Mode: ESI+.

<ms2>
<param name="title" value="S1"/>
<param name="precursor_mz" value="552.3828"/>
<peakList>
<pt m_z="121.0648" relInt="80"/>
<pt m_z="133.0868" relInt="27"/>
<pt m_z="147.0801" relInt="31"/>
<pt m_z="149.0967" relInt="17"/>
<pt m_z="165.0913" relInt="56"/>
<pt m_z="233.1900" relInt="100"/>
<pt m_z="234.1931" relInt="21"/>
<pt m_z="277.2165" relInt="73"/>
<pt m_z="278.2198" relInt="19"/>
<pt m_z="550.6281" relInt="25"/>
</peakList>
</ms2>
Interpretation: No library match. No formula scored well. Retention 9.2 min.

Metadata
Mass spectrometer: maXis
Run type: blank
Method: C18 RP-UHPLC, Bruker maXis Impact
Title: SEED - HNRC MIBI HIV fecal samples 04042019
